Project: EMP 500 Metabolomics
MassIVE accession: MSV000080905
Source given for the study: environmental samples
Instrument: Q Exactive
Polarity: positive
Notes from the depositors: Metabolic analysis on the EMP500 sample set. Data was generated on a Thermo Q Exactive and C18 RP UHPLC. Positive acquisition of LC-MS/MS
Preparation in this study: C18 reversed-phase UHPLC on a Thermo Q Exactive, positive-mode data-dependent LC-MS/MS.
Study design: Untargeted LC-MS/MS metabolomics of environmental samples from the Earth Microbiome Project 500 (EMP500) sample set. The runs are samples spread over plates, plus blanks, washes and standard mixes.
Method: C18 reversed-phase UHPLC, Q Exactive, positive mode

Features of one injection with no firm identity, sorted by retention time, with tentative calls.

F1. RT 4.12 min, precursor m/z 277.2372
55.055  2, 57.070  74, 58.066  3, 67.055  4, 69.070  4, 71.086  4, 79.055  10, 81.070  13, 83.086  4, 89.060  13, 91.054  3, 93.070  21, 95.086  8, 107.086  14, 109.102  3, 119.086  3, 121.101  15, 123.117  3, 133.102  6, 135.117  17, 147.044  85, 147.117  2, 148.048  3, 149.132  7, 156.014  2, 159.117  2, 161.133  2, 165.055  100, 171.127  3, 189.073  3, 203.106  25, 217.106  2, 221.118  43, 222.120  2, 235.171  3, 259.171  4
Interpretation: Fragment formulas: 135.117 C10H15+, 121.101 C9H13+, 107.086 C8H11+, 93.070 C7H9+, 81.070 C6H9+, 57.070 C4H9+. Ion C15H33O4+, likely [M+H]+ of C15H32O4; structure open.

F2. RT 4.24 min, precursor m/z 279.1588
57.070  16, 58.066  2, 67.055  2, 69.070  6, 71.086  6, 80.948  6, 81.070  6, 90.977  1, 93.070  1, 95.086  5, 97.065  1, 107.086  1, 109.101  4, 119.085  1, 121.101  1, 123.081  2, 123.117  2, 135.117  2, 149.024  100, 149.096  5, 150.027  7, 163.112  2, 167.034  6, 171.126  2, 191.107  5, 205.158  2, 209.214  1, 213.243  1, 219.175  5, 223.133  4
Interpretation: Fragments: 149.024 C8H5O3+, 57.070 C4H9+. Ion C16H23O4+, likely [M+H]+ of C16H22O4; structure open. Estimated probability 0.96.
Chance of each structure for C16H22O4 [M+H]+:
- 0.30 Dibutyl phthalate, CCCCOC(=O)c1ccccc1C(=O)OCCCC
- 0.08 Diisobutyl phthalate, CC(C)COC(=O)c1ccccc1C(=O)OCC(C)C
- 0.62 none of these

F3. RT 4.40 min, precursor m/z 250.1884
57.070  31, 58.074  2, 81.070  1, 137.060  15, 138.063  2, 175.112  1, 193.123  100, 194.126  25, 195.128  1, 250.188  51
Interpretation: Ion C16H25O2+, likely [M+H]+ of C16H24O2; structure open. The selected precursor is its M+1 isotope peak. Estimated probability 0.80.
